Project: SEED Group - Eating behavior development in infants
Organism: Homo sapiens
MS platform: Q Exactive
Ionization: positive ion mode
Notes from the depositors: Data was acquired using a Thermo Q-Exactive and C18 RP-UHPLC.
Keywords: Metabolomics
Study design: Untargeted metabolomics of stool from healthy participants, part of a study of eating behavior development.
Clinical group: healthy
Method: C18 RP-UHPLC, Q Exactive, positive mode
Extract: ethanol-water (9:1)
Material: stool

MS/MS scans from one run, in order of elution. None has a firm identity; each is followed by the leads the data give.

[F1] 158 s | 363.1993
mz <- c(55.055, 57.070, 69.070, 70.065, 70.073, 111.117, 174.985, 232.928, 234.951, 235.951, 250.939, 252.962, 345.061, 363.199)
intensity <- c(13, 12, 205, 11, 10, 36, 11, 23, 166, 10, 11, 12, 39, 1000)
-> Ion formula probably C16H28N4NaO4+. This ion alone may not settle the call. (p = 0.73).
Assigned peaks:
363.199 precursor
111.117 C8H15+
70.065 C4H8N+
69.070 C5H9+
57.070 C4H9+
55.055 C4H7+

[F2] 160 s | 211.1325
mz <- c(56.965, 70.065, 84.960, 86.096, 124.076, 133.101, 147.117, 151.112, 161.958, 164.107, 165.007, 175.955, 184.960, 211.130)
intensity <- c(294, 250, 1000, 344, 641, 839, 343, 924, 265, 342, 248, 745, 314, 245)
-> Losses from the precursor: C2H4O2 to 151.112, CH2O2 + H2O to 147.117. Small ions: 164.107 C10H14NO+, 151.112 C10H15O+, 147.117 C11H15+, 86.096 C5H12N+. Commonly read as 86.096 (leucine or isoleucine immonium), though other structures fit. No formula scored well. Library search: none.

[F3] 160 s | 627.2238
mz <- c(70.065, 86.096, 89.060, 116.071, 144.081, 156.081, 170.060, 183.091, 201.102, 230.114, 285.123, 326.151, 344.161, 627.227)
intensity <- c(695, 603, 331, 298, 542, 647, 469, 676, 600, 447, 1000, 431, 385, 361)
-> Formula candidates: C24H39N2O17+ (91% of fragment height). Under C24H39N2O17+: fragment formulas: 285.123 C16H17N2O3+, 201.102 C12H13N2O+, 183.091 C12H11N2+, 170.060 C11H8NO+, 156.081 C11H10N+, 144.081 C10H10N+, 116.071 C5H10NO2+, 89.060 C4H9O2+, 86.096 C5H12N+, 70.065 C4H8N+. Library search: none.

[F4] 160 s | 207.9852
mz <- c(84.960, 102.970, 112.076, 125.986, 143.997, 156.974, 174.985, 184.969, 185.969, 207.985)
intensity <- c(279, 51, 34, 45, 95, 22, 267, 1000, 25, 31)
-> Likely inorganic or metal-containing ion. (p = 0.80)

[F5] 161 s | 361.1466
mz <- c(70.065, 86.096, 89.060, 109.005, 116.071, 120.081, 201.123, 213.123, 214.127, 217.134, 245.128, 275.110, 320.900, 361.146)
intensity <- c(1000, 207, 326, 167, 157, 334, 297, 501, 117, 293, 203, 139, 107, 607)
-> Small ions: 120.081 C8H10N+, 116.071 C5H10NO2+, 89.060 C4H9O2+, 86.096 C5H12N+, 70.065 C4H8N+. Commonly read as 120.081 (phenylalanine immonium), 89.060 (polyethylene glycol unit), 86.096 (leucine or isoleucine immonium), though other structures fit. No formula scored well. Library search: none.

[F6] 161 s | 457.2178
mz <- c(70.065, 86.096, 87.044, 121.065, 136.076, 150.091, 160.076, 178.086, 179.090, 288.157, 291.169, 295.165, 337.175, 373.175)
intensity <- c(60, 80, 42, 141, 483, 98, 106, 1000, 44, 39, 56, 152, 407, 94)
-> Ion C21H33N2O9+, likely [M+H]+ of C21H32N2O9; structure open. (p = 0.79).
Assigned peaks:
373.175 C20H25N2O5+ (loss of CH8O4)
337.175 C17H25N2O5+
295.165 C15H23N2O4+
291.169 C16H23N2O3+
178.086 C10H12NO2+
160.076 C10H10NO+
150.091 C9H12NO+
136.076 C8H10NO+
121.065 C8H9O+
87.044 C4H7O2+
86.096 C5H12N+
70.065 C4H8N+

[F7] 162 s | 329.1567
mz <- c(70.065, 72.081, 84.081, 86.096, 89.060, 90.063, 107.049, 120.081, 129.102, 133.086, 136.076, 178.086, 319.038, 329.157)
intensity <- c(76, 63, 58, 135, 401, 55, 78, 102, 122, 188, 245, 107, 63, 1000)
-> Small ions: 136.076 C8H10NO+, 129.102 C6H13N2O+, 120.081 C8H10N+, 107.049 C7H7O+, 89.060 C4H9O2+, 86.096 C5H12N+, 84.081 C5H10N+, 72.081 C4H10N+, 70.065 C4H8N+. Commonly read as 136.076 (tyrosine immonium), 120.081 (phenylalanine immonium), 89.060 (polyethylene glycol unit), though other structures fit. Formula candidates: C12H21N6O5+ (77% of fragment height). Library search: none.

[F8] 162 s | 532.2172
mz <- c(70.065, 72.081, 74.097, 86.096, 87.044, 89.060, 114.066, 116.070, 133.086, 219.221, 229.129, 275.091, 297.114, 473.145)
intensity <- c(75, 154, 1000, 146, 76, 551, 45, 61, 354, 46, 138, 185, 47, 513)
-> Losses from the precursor: C3H9N to 473.145. Small ions: 116.070 C5H10NO2+, 89.060 C4H9O2+, 87.044 C4H7O2+, 86.096 C5H12N+, 74.097 C4H12N+, 72.081 C4H10N+, 70.065 C4H8N+. Commonly read as 89.060 (polyethylene glycol unit), though other structures fit. No formula scored well. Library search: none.

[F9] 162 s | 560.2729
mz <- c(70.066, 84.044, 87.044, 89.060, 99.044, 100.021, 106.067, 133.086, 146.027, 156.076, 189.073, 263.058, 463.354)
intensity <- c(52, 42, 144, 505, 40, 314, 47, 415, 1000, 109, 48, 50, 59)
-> Small ions: 156.076 C6H10N3O2+, 89.060 C4H9O2+, 87.044 C4H7O2+, 70.066 C4H8N+. Commonly read as 89.060 (polyethylene glycol unit), though other structures fit. No formula scored well. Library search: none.

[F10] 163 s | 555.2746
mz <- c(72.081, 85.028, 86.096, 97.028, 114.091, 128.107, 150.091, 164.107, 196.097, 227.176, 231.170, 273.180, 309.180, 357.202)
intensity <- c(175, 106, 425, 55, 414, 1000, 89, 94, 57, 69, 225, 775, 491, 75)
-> Losses from the precursor: C12H20O10 to 231.170. Small ions: 164.107 C10H14NO+, 150.091 C9H12NO+, 128.107 C7H14NO+, 114.091 C6H12NO+, 97.028 C5H5O2+, 86.096 C5H12N+, 85.028 C4H5O2+, 72.081 C4H10N+. Commonly read as 86.096 (leucine or isoleucine immonium), though other structures fit. No formula scored well. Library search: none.

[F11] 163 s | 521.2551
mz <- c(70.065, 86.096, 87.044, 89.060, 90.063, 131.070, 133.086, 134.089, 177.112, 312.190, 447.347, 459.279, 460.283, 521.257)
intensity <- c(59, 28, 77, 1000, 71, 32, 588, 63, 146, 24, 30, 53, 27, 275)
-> Ion C22H42NaO12+, likely [M+Na]+ of C22H42O12; structure open. This ion alone may not settle the call. (p = 0.72).
Assigned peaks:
521.257 precursor
177.112 C8H17O4+
89.060 C4H9O2+
87.044 C4H7O2+

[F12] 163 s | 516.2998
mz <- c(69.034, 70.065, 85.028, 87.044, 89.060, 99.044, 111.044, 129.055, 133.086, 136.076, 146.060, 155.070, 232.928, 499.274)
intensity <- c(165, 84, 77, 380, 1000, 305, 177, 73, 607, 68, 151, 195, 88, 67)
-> Ion formula probably C22H46NO12+. (p = 0.69).
Ranked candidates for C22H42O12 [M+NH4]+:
OCCOCCOCCOCCOC1COC2C(OCCOCCOCCOCCO)COC12: 28%
O=C(CCCCC(=O)OCCOCCOCCOCCO)OCCOCCOCCOCCO: 6%
OCCOCCOCCOCCOCCOC1COC2C(OCCOCCOCCO)COC12 (in silico): 3%
not listed: 63%
Assigned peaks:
499.274 C22H43O12+ (loss of NH3)
155.070 C8H11O3+
129.055 C6H9O3+
111.044 C6H7O2+
99.044 C5H7O2+
89.060 C4H9O2+
87.044 C4H7O2+
85.028 C4H5O2+
69.034 C4H5O+

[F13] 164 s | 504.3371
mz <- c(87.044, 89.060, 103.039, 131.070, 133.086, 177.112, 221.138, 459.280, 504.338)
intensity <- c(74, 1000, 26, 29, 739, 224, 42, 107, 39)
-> [M+NH4]+ of C22H46O11; best candidate, uncertain: CCOCCOCCOCCOCCOCCOCCOCCOCCOCCOCCO. Likely class: Organooxygen compounds. (p = 0.64).
Ranked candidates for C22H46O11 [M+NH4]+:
CCOCCOCCOCCOCCOCCOCCOCCOCCOCCOCCO: 64%
OCCOCCOCCOCCOCCCCOCCOCCOCCOCCOCCO: 3%
not listed: 33%
Assigned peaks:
504.338 precursor
459.280 C20H43O11+ (loss of C2H7N)
221.138 C10H21O5+
177.112 C8H17O4+
89.060 C4H9O2+
87.044 C4H7O2+

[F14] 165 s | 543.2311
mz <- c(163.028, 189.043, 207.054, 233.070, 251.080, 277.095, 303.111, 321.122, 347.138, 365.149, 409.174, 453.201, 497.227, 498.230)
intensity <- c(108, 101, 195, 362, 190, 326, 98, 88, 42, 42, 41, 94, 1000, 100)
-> Ion formula probably C26H36N2NaO9+. This ion alone may not settle the call. (p = 0.72).
Assigned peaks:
497.227 C25H34N2NaO7+ (loss of CH2O2)
321.122 C17H18N2NaO3+
303.111 C17H16N2NaO2+
277.095 C15H14N2NaO2+
251.080 C13H12N2NaO2+

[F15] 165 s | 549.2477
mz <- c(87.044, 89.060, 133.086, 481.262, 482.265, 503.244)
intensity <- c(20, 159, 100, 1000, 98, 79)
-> Small ions: 89.060 C4H9O2+. Commonly read as 89.060 (polyethylene glycol unit), though other structures fit. Formula candidates: C27H42NaO8S+ (100% of fragment height). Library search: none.

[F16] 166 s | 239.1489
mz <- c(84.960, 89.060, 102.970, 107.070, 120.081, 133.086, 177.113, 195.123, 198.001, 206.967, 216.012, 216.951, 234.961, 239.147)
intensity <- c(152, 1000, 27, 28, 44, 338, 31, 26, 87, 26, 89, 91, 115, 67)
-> [M+H]+ of C10H22O6, probably pentaethylene glycol, OCCOCCOCCOCCOCCO. Likely class: Organooxygen compounds. (p = 0.87).
Ranked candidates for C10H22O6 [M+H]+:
pentaethylene glycol, OCCOCCOCCOCCOCCO: 87%
not listed: 13%
Assigned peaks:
239.147 precursor
89.060 C4H9O2+ (piece *CCOCCO)

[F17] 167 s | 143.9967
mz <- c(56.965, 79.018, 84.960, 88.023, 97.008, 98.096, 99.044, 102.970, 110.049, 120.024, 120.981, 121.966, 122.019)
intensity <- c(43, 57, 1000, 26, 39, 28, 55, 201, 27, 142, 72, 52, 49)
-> Likely inorganic or metal-containing ion. (p = 0.80)

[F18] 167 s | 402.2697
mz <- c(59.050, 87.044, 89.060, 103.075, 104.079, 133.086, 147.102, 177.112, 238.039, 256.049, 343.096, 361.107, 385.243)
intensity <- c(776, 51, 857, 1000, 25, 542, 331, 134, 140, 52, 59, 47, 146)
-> [M+NH4]+ of C17H36O9, probably COCCOCCOCCOCCOCCOCCOCCOCCO. Likely class: Organooxygen compounds. (p = 0.75).
Ranked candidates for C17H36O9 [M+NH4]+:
COCCOCCOCCOCCOCCOCCOCCOCCO: 75%
not listed: 25%
Assigned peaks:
385.243 C17H37O9+ (loss of NH3)
177.112 C8H17O4+
147.102 C7H15O3+ (piece *CCOCCOCCOC)
103.075 C5H11O2+ (piece *CCOCCOC)
89.060 C4H9O2+
87.044 C4H7O2+
59.050 C3H7O+

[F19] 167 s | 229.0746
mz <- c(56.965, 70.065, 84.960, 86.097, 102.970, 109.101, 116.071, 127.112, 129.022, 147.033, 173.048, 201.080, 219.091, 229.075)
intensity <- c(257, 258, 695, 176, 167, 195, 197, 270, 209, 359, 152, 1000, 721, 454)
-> Reads as calcium adduct ion (CaC9H17O4+). (p = 0.69)

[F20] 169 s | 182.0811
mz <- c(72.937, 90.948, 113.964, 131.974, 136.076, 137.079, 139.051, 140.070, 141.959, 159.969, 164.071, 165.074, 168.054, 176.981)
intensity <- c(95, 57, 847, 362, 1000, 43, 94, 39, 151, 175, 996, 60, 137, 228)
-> Ion formula probably C9H12NO3+. (p = 0.68).
Ranked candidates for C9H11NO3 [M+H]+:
Tyrosine, NC(Cc1ccc(O)cc1)C(=O)O: 12%
not listed: 88%
Assigned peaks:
164.071 C9H10NO2+ (loss of H2O)
136.076 C8H10NO+ (loss of CH2O2)

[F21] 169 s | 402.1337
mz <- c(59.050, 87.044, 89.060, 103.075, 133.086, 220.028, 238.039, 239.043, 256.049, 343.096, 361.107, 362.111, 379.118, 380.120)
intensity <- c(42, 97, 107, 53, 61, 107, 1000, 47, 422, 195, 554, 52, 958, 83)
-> Small ions: 103.075 C5H11O2+, 89.060 C4H9O2+, 87.044 C4H7O2+. No formula scored well. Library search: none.

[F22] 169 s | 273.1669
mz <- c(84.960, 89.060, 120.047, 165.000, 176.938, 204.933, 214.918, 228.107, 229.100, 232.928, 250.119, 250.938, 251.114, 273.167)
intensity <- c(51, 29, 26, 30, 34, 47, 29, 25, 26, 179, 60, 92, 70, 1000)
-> Small ions: 89.060 C4H9O2+. Commonly read as 89.060 (polyethylene glycol unit), though other structures fit. No formula scored well. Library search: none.

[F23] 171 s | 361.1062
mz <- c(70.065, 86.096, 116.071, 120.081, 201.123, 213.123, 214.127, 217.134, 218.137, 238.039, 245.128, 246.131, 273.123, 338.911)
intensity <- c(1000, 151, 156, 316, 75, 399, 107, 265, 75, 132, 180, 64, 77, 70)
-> Small ions: 120.081 C8H10N+, 116.071 C5H10NO2+, 86.096 C5H12N+, 70.065 C4H8N+. Commonly read as 120.081 (phenylalanine immonium), 86.096 (leucine or isoleucine immonium), 70.065 (proline immonium), though other structures fit. Formula candidates: C17H18ClN4O3+ (75% of fragment height). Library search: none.

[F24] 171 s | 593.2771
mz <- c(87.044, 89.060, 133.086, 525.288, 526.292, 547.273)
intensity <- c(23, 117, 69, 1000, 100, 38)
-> Small ions: 89.060 C4H9O2+. Formula candidates: C31H45O9S+ (95% of fragment height). If right, neutral C31H44O9S, [M+H]+. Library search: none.

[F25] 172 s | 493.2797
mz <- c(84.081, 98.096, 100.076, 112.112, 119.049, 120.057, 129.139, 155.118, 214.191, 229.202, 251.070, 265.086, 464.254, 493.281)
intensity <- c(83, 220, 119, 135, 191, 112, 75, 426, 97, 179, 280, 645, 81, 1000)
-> Tentatively O=C1C2c3cc(ccc3OC2c2ccc(O)cc2)C2CC(O)=NCCCN1CCCCNCCCN2 or a related isomer (C28H36N4O4, [M+H]+). Likely class: 2-arylbenzofuran flavonoids. (p = 0.52).
Ranked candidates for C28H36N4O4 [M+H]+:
O=C1C2c3cc(ccc3OC2c2ccc(O)cc2)C2CC(O)=NCCCN1CCCCNCCCN2: 35%
O=C1CC2NCCCNCCCCN(CCCN1)C(=O)C=Cc1ccc(O)c(c1)Oc1ccc2cc1: 12%
O=C1CC2NCCCNCCCCN(CCCN1)C(=O)C1c3c(cccc32)OC1c1ccc(O)cc1: 11%
O=C1CC2NCCCCNCCCN(CCCN1)C(=O)C1c3cc2ccc3OC1c1ccc(O)cc1: 6%
not listed: 36%
Assigned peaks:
493.281 precursor
464.254 C27H34N3O4+ (loss of CH3N)
265.086 C17H13O3+
251.070 C16H11O3+
229.202 C11H25N4O+
214.191 C11H24N3O+
155.118 C8H15N2O+
129.139 C7H17N2+
120.057 C8H8O+•
119.049 C8H7O+
112.112 C7H14N+
100.076 C5H10NO+
98.096 C6H12N+
84.081 C5H10N+

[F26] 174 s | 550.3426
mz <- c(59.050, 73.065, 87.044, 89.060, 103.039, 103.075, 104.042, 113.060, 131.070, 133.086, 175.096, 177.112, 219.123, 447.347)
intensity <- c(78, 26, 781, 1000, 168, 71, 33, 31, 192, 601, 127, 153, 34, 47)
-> Ion C23H52NO13+, likely [M+NH4]+ of C23H48O13; structure open. (p = 0.88).
Assigned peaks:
177.112 C8H17O4+
175.096 C8H15O4+
131.070 C6H11O3+
103.075 C5H11O2+
103.039 C4H7O3+
89.060 C4H9O2+
87.044 C4H7O2+
59.050 C3H7O+

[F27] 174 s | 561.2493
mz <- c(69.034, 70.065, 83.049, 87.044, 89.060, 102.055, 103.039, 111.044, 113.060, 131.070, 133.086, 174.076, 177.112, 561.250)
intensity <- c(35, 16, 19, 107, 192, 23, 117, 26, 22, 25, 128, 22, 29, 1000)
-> Formula candidates: C21H41N2O15+ (94% of fragment height). Under C21H41N2O15+: fragments: 177.112 C8H17O4+, 174.076 C7H12NO4+, 131.070 C6H11O3+, 113.060 C6H9O2+, 111.044 C6H7O2+, 103.039 C4H7O3+, 102.055 C4H8NO2+, 89.060 C4H9O2+, 87.044 C4H7O2+, 83.049 C5H7O+, 70.065 C4H8N+, 69.034 C4H5O+. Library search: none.

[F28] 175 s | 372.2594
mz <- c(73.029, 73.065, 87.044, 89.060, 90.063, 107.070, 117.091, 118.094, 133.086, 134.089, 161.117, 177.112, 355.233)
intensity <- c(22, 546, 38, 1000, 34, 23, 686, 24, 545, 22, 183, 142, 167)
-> [M+NH4]+ of C16H34O8, probably CCOCCOCCOCCOCCOCCOCCOCCO. Likely class: Organooxygen compounds. (p = 0.73).
Ranked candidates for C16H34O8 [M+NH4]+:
CCOCCOCCOCCOCCOCCOCCOCCO: 73%
not listed: 27%
Assigned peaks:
355.233 C16H35O8+ (loss of NH3)
177.112 C8H17O4+
161.117 C8H17O3+ (piece *CCOCCOCCOCC)
117.091 C6H13O2+ (piece *CCOCCOCC)
89.060 C4H9O2+
73.065 C4H9O+ (piece *CCOCC)

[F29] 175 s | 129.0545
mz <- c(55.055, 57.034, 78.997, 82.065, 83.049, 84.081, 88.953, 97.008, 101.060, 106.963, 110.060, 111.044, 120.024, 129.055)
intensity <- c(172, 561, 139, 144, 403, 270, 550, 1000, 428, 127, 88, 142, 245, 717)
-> Losses from the precursor: H2O to 111.044, CO to 101.060, CH2O2 to 83.049, C2H2O3 to 55.055. Small ions: 111.044 C6H7O2+, 101.060 C5H9O2+, 83.049 C5H7O+, 57.034 C3H5O+, 55.055 C4H7+. No formula scored well. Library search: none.
